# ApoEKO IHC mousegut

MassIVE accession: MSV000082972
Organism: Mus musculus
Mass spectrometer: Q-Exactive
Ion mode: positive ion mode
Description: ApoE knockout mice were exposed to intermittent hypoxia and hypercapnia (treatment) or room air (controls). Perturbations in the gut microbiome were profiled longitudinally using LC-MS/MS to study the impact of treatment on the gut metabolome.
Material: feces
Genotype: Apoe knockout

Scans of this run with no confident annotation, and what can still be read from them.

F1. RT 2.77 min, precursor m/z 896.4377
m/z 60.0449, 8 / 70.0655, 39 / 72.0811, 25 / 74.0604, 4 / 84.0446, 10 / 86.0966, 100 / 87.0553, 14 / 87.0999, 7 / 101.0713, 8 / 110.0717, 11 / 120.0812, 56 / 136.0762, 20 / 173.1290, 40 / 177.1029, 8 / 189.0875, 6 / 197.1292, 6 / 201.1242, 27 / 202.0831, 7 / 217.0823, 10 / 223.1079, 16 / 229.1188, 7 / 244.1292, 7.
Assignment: Best ion formula, uncertain: C39H62N9O15+.
Annotated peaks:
- m/z 60.0449 C2H6NO+
- m/z 70.0655 C4H8N+
- m/z 72.0811 C4H10N+
- m/z 74.0604 C3H8NO+
- m/z 84.0446 C4H6NO+
- m/z 86.0966 C5H12N+
- m/z 87.0553 C3H7N2O+
- m/z 101.0713 C4H9N2O+
- m/z 110.0717 C5H8N3+
- m/z 120.0812 C8H10N+
- m/z 136.0762 C8H10NO+
- m/z 173.1290 C8H17N2O2+
- m/z 177.1029 C10H13N2O+
- m/z 189.0875 C7H13N2O4+
- m/z 197.1292 C10H17N2O2+
- m/z 201.1242 C9H17N2O3+
- m/z 202.0831 C7H12N3O4+
- m/z 217.0823 C8H13N2O5+
- m/z 223.1079 C11H15N2O3+
- m/z 229.1188 C10H17N2O4+
- m/z 244.1292 C10H18N3O4+

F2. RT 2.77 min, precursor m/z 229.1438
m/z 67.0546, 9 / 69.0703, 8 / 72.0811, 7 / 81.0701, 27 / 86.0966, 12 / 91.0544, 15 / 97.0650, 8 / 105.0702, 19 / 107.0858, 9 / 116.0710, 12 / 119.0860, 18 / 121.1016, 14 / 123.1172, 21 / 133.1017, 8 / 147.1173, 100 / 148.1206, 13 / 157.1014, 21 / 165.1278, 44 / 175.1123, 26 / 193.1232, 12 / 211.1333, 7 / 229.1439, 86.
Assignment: Neutral losses: 2 H2O to 193.1232, 3 H2O to 175.1123, CH2O2 + H2O to 165.1278. Small ions: 165.1278 C11H17O+, 123.1172 C9H15+, 121.1016 C9H13+, 107.0858 C8H11+, 97.0650 C6H9O+, 86.0966 C5H12N+, 81.0701 C6H9+, 72.0811 C4H10N+, 69.0703 C5H9+, 67.0546 C5H7+.

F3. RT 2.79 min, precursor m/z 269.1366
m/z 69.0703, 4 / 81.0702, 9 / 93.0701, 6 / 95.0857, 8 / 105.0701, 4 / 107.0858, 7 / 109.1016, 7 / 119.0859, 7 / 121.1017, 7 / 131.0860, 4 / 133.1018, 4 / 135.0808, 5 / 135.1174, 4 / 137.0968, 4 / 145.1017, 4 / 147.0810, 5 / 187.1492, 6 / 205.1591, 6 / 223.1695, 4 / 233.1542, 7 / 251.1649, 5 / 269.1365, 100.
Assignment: Small ions: 145.1017 C11H13+, 133.1018 C10H13+, 131.0860 C10H11+, 119.0859 C9H11+, 109.1016 C8H13+, 107.0858 C8H11+, 105.0701 C8H9+, 95.0857 C7H11+, 93.0701 C7H9+, 81.0702 C6H9+, 69.0703 C5H9+.

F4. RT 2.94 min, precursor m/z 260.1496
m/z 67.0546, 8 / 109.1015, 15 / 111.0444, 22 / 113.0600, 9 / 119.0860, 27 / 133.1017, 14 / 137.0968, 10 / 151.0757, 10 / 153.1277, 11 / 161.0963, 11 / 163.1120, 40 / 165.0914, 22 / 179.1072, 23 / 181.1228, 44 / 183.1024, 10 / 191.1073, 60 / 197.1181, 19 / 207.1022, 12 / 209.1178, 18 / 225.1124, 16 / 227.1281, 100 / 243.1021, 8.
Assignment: Composition C12H22NO5+; not identified further.
Annotated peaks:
- m/z 67.0546 C5H7+ (loss of C7H15NO5)
- m/z 109.1015 C8H13+ (loss of C4H9NO5)
- m/z 111.0444 C6H7O2+ (loss of C6H15NO3)
- m/z 113.0600 C6H9O2+ (loss of C6H13NO3)
- m/z 119.0860 C9H11+ (loss of C3H11NO5)
- m/z 133.1017 C10H13+ (loss of C2H9NO5)
- m/z 137.0968 C9H13O+ (loss of C3H9NO4)
- m/z 151.0757 C9H11O2+ (loss of C3H11NO3)
- m/z 153.1277 C10H17O+ (loss of C2H5NO4)
- m/z 161.0963 C11H13O+ (loss of CH9NO4)
- m/z 163.1120 C11H15O+ (loss of CH7NO4)
- m/z 165.0914 C10H13O2+ (loss of C2H9NO3)
- m/z 179.1072 C11H15O2+ (loss of CH7NO3)
- m/z 181.1228 C11H17O2+ (loss of CH5NO3)
- m/z 183.1024 C10H15O3+ (loss of C2H7NO2)
- m/z 197.1181 C11H17O3+ (loss of CH5NO2)
- m/z 207.1022 C12H15O3+ (loss of 2 H2O + NH3)
- m/z 225.1124 C12H17O4+ (loss of H2O + NH3)

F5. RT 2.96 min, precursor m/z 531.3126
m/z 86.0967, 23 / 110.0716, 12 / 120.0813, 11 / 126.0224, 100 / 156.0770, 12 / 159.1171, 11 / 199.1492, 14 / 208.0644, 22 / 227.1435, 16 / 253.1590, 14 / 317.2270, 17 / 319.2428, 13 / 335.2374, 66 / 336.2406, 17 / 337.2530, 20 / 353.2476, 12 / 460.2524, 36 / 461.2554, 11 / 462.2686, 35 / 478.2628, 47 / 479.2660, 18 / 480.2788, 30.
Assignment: C26H47N2O7S+; most likely C26H43NO7S as [M+NH4]+. No structure assigned. A better scan would help confirm this.
Ranked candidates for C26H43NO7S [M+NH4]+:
- 7-oxo-taurodeoxycholate, CC(CCC(=O)NCCS(=O)(=O)O)C1CCC2C3C(=O)CC4CC(O)CCC4(C)C3CC(O)C12C 30%
- something else 70%
Annotated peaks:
- m/z 86.0967 C5H12N+
- m/z 120.0813 C8H10N+
- m/z 126.0224 C2H8NO3S+
- m/z 159.1171 C12H15+
- m/z 199.1492 C15H19+
- m/z 208.0644 C7H14NO4S+
- m/z 227.1435 C16H19O+
- m/z 460.2524 C26H38NO4S+ (loss of H9NO3)
- m/z 478.2628 C26H40NO5S+ (loss of 2 H2O + NH3)

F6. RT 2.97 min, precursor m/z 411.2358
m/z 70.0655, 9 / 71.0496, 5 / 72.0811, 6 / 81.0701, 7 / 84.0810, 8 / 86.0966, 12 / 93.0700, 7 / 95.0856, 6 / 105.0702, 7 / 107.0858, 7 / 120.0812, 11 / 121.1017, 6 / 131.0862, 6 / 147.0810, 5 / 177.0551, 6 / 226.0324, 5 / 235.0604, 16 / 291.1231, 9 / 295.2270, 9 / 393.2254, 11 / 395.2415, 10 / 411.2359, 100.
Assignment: Neutral losses: H2O to 393.2254. Small ions: 131.0862 C10H11+, 121.1017 C9H13+, 120.0812 C8H10N+, 107.0858 C8H11+, 105.0702 C8H9+, 95.0856 C7H11+, 93.0700 C7H9+, 86.0966 C5H12N+, 84.0810 C5H10N+, 81.0701 C6H9+, 72.0811 C4H10N+, 71.0496 C4H7O+, 70.0655 C4H8N+.

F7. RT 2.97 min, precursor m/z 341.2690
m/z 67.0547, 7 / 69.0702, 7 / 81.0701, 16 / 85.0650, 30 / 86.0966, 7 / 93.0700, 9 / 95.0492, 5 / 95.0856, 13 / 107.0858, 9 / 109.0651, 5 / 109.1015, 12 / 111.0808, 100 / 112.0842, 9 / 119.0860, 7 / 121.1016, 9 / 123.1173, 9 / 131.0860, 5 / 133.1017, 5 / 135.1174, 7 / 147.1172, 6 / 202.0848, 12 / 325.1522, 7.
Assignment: C20H37O4+; most likely C20H36O4 as [M+H]+. No structure assigned.
Annotated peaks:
- m/z 67.0547 C5H7+
- m/z 69.0702 C5H9+
- m/z 81.0701 C6H9+
- m/z 85.0650 C5H9O+
- m/z 93.0700 C7H9+
- m/z 95.0492 C6H7O+
- m/z 95.0856 C7H11+
- m/z 107.0858 C8H11+
- m/z 109.0651 C7H9O+
- m/z 109.1015 C8H13+
- m/z 111.0808 C7H11O+
- m/z 119.0860 C9H11+
- m/z 121.1016 C9H13+
- m/z 123.1173 C9H15+
- m/z 131.0860 C10H11+
- m/z 133.1017 C10H13+
- m/z 135.1174 C10H15+
- m/z 147.1172 C11H15+ (loss of C9H22O4)

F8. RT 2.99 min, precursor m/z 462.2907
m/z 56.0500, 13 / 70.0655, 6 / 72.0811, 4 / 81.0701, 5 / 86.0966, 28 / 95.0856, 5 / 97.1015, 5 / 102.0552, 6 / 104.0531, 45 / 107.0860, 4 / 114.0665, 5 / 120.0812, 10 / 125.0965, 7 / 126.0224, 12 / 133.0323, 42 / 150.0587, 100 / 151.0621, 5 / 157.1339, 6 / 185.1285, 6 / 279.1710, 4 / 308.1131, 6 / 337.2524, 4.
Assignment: Best ion formula, uncertain: C23H44NO6S+. A better scan would help confirm this.
Annotated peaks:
- m/z 56.0500 C3H6N+
- m/z 70.0655 C4H8N+
- m/z 72.0811 C4H10N+
- m/z 81.0701 C6H9+
- m/z 86.0966 C5H12N+
- m/z 95.0856 C7H11+
- m/z 97.1015 C7H13+
- m/z 102.0552 C4H8NO2+
- m/z 104.0531 C4H10NS+
- m/z 107.0860 C8H11+
- m/z 120.0812 C8H10N+
- m/z 125.0965 C8H13O+
- m/z 126.0224 C2H8NO3S+
- m/z 133.0323 C5H9O2S+
- m/z 150.0587 C5H12NO2S+

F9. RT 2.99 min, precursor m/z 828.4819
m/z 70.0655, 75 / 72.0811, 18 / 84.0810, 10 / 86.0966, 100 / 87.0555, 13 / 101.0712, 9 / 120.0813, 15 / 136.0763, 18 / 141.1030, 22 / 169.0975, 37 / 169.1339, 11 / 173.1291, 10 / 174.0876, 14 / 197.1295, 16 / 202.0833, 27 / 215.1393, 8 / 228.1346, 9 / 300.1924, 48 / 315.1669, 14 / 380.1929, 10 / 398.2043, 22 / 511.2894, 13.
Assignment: Small ions: 174.0876 C6H12N3O3+, 173.1291 C8H17N2O2+, 169.1339 C9H17N2O+, 169.0975 C8H13N2O2+, 141.1030 C7H13N2O+, 136.0763 C8H10NO+, 120.0813 C8H10N+, 101.0712 C4H9N2O+, 87.0555 C3H7N2O+, 86.0966 C5H12N+, 84.0810 C5H10N+, 72.0811 C4H10N+, 70.0655 C4H8N+.

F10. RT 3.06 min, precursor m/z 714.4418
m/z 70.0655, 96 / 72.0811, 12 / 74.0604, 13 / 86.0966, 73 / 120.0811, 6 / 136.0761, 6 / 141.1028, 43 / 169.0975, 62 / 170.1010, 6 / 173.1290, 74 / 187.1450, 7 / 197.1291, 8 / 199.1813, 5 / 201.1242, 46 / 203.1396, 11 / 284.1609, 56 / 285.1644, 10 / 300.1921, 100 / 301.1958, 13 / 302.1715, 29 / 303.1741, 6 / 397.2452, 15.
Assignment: Small ions: 173.1290 C8H17N2O2+, 169.0975 C8H13N2O2+, 141.1028 C7H13N2O+, 136.0761 C8H10NO+, 120.0811 C8H10N+, 86.0966 C5H12N+, 74.0604 C3H8NO+, 72.0811 C4H10N+, 70.0655 C4H8N+.

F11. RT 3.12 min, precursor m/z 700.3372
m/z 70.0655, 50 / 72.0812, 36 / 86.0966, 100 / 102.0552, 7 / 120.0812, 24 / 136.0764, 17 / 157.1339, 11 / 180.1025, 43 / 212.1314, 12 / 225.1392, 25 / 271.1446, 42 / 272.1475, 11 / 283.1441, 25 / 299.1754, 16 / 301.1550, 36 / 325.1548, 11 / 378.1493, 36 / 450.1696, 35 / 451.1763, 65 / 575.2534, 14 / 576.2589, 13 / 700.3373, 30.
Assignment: Small ions: 157.1339 C8H17N2O+, 136.0764 C8H10NO+, 120.0812 C8H10N+, 102.0552 C4H8NO2+, 86.0966 C5H12N+, 72.0812 C4H10N+, 70.0655 C4H8N+.

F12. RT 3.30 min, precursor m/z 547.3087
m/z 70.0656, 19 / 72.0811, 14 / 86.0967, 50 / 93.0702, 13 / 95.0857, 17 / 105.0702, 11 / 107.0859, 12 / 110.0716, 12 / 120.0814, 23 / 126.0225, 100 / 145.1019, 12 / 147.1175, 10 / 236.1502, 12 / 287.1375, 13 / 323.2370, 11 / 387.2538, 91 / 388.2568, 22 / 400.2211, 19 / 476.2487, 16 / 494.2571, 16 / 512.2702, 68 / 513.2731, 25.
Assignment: Small ions: 147.1175 C11H15+, 145.1019 C11H13+, 120.0814 C8H10N+, 110.0716 C5H8N3+, 107.0859 C8H11+, 105.0702 C8H9+, 95.0857 C7H11+, 93.0702 C7H9+, 86.0967 C5H12N+, 72.0811 C4H10N+, 70.0656 C4H8N+.

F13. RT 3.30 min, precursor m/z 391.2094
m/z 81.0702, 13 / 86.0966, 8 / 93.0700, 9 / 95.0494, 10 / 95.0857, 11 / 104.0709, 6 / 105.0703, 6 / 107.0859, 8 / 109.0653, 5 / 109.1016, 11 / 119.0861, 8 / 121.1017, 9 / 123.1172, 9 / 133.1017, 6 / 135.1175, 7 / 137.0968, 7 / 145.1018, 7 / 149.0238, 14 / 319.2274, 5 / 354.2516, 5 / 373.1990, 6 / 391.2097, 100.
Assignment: Neutral losses: H2O to 373.1990. Small ions: 145.1018 C11H13+, 137.0968 C9H13O+, 135.1175 C10H15+, 133.1017 C10H13+, 123.1172 C9H15+, 121.1017 C9H13+, 119.0861 C9H11+, 109.1016 C8H13+, 109.0653 C7H9O+, 107.0859 C8H11+, 105.0703 C8H9+, 104.0709 C4H10NO2+, 95.0857 C7H11+, 95.0494 C6H7O+, 93.0700 C7H9+, 86.0966 C5H12N+, 81.0702 C6H9+.

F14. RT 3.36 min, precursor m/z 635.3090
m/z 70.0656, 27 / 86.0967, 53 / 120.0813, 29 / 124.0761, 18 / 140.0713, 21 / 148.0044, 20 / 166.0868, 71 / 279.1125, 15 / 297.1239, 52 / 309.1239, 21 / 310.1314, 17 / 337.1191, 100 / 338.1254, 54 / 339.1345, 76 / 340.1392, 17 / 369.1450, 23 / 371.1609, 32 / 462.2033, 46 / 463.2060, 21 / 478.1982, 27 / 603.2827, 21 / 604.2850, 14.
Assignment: C34H43N4O8+; most likely C34H42N4O8 as [M+H]+. No structure assigned. Class: Tetrapyrroles and derivatives.
Ranked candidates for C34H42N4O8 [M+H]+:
- CCC1=C(C)C(Cc2[nH]c(C3c4[nH]c(CC5NC(=O)C(C)=C5CCO)c(C)c4C(=O)C3C(=O)OC)c(CCC(=O)O)c2C)NC1=O (in silico) 12%
- something else 88%
Annotated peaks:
- m/z 70.0656 C4H8N+
- m/z 86.0967 C5H12N+
- m/z 120.0813 C8H10N+
- m/z 124.0761 C7H10NO+
- m/z 140.0713 C7H10NO2+
- m/z 166.0868 C9H12NO2+
- m/z 297.1239 C17H17N2O3+
- m/z 309.1239 C18H17N2O3+
- m/z 310.1314 C18H18N2O3+•
- m/z 337.1191 C19H17N2O4+
- m/z 338.1254 C16H20NO7+
- m/z 339.1345 C19H19N2O4+
- m/z 369.1450 C20H21N2O5+
- m/z 371.1609 C20H23N2O5+
- m/z 462.2033 C26H28N3O5+ (loss of C8H15NO3)
- m/z 478.1982 C26H28N3O6+ (loss of C8H15NO2)
- m/z 603.2827 C33H39N4O7+ (loss of CH4O)

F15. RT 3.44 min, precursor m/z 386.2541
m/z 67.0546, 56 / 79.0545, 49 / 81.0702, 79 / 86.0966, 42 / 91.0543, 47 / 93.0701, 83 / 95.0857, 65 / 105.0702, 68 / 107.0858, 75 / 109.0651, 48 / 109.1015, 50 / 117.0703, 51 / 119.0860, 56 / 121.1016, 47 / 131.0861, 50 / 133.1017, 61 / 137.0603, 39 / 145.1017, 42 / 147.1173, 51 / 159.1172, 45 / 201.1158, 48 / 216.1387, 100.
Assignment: Composition C20H36NO6+; not identified further.
Annotated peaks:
- m/z 67.0546 C5H7+
- m/z 79.0545 C6H7+
- m/z 81.0702 C6H9+
- m/z 91.0543 C7H7+
- m/z 93.0701 C7H9+
- m/z 95.0857 C7H11+
- m/z 105.0702 C8H9+
- m/z 107.0858 C8H11+
- m/z 109.0651 C7H9O+
- m/z 109.1015 C8H13+
- m/z 117.0703 C9H9+
- m/z 119.0860 C9H11+
- m/z 121.1016 C9H13+
- m/z 131.0861 C10H11+
- m/z 133.1017 C10H13+
- m/z 137.0603 C8H9O2+
- m/z 145.1017 C11H13+
- m/z 147.1173 C11H15+
- m/z 159.1172 C12H15+
- m/z 201.1158 C13H15NO+•

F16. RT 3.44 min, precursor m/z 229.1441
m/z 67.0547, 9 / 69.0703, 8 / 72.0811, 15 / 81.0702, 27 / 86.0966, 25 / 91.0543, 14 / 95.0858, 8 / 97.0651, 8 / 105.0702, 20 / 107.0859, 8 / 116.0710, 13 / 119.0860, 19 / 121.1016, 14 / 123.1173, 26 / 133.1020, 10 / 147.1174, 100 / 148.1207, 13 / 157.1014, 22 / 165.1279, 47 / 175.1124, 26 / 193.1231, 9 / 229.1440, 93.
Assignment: Neutral losses: 3 H2O to 175.1124, CH2O2 + H2O to 165.1279. Small ions: 165.1279 C11H17O+, 123.1173 C9H15+, 121.1016 C9H13+, 107.0859 C8H11+, 97.0651 C6H9O+, 95.0858 C7H11+, 86.0966 C5H12N+, 81.0702 C6H9+, 72.0811 C4H10N+, 69.0703 C5H9+, 67.0547 C5H7+.

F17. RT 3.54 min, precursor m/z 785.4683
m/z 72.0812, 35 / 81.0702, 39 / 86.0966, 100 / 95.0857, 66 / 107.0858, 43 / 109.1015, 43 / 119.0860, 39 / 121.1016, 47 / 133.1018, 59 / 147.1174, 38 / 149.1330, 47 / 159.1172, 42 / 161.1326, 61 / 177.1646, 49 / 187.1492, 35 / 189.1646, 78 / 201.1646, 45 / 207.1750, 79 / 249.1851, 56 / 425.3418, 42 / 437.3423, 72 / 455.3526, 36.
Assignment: Small ions: 161.1326 C12H17+, 159.1172 C12H15+, 149.1330 C11H17+, 147.1174 C11H15+, 133.1018 C10H13+, 121.1016 C9H13+, 119.0860 C9H11+, 109.1015 C8H13+, 107.0858 C8H11+, 95.0857 C7H11+, 86.0966 C5H12N+, 81.0702 C6H9+, 72.0812 C4H10N+.

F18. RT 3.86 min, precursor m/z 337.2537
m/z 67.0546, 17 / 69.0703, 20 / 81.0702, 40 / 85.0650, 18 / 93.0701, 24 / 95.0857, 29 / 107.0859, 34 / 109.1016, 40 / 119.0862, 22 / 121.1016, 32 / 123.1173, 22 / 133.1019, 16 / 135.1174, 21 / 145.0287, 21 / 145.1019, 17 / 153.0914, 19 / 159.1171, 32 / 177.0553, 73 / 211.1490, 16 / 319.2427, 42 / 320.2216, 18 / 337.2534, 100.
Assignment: Best ion formula, uncertain: C24H33O+. A better scan would help confirm this.
Annotated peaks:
- m/z 67.0546 C5H7+
- m/z 69.0703 C5H9+
- m/z 81.0702 C6H9+
- m/z 85.0650 C5H9O+
- m/z 93.0701 C7H9+
- m/z 95.0857 C7H11+
- m/z 107.0859 C8H11+
- m/z 109.1016 C8H13+
- m/z 119.0862 C9H11+
- m/z 121.1016 C9H13+
- m/z 123.1173 C9H15+
- m/z 133.1019 C10H13+
- m/z 135.1174 C10H15+
- m/z 145.1019 C11H13+ (loss of C13H20O)
- m/z 159.1171 C12H15+ (loss of C12H18O)
- m/z 211.1490 C16H19+ (loss of C8H14O)
- m/z 319.2427 C24H31+ (loss of H2O)
- m/z 337.2534 precursor

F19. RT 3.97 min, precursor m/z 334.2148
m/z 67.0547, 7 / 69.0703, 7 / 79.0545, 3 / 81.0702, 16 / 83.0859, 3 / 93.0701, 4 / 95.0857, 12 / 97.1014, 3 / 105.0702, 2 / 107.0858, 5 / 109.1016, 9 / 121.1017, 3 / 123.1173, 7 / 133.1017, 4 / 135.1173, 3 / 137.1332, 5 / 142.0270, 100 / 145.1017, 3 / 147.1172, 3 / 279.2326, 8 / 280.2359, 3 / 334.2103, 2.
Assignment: Small ions: 123.1173 C9H15+, 109.1016 C8H13+, 95.0857 C7H11+, 81.0702 C6H9+, 69.0703 C5H9+, 67.0547 C5H7+.

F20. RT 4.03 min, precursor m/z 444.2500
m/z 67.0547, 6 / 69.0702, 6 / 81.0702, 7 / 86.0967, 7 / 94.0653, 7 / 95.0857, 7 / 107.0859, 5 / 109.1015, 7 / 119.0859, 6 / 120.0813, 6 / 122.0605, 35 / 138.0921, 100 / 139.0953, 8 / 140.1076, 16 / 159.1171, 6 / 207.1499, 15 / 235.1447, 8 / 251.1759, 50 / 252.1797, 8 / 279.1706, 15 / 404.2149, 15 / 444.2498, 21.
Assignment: Formula candidates: C24H34N3O5+ (87% of fragment height). If right, neutral C24H33N3O5, [M+H]+. Assuming C24H34N3O5+: assigned ions: 279.1706 C15H23N2O3+, 251.1759 C14H23N2O2+, 235.1447 C13H19N2O2+, 207.1499 C12H19N2O+, 159.1171 C12H15+, 140.1076 C8H14NO+, 138.0921 C8H12NO+, 122.0605 C7H8NO+, 120.0813 C8H10N+, 119.0859 C9H11+, 109.1015 C8H13+, 107.0859 C8H11+, 95.0857 C7H11+, 94.0653 C6H8N+, 86.0967 C5H12N+, 81.0702 C6H9+, 69.0702 C5H9+, 67.0547 C5H7+.

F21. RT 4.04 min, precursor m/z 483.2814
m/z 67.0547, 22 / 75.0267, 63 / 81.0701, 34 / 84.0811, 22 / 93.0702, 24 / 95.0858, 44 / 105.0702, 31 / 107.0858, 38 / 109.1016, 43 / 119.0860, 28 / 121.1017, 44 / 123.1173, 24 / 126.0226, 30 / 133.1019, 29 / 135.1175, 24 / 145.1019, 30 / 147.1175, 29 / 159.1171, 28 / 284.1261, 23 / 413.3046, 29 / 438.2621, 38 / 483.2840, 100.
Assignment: Best ion formula, uncertain: C26H40N2NaO5+. Another ion of the same compound would help confirm this.
Annotated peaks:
- m/z 67.0547 C5H7+
- m/z 81.0701 C6H9+
- m/z 84.0811 C5H10N+
- m/z 93.0702 C7H9+
- m/z 95.0858 C7H11+
- m/z 105.0702 C8H9+
- m/z 107.0858 C8H11+
- m/z 109.1016 C8H13+
- m/z 119.0860 C9H11+
- m/z 121.1017 C9H13+
- m/z 123.1173 C9H15+
- m/z 133.1019 C10H13+
- m/z 135.1175 C10H15+
- m/z 145.1019 C11H13+
- m/z 147.1175 C11H15+
- m/z 159.1171 C12H15+
- m/z 284.1261 C15H19NNaO3+ (loss of C11H21NO2)
- m/z 438.2621 C25H37NNaO4+ (loss of CH3NO)
- m/z 483.2840 precursor

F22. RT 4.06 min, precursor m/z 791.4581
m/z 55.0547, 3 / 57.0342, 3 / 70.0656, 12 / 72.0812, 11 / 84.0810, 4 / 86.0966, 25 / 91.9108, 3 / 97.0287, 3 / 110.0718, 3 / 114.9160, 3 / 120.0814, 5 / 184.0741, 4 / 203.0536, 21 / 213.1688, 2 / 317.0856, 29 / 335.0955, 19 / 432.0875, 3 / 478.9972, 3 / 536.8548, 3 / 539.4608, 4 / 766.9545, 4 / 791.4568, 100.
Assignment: Small ions: 120.0814 C8H10N+, 110.0718 C5H8N3+, 97.0287 C5H5O2+, 86.0966 C5H12N+, 84.0810 C5H10N+, 72.0812 C4H10N+, 70.0656 C4H8N+, 57.0342 C3H5O+, 55.0547 C4H7+.
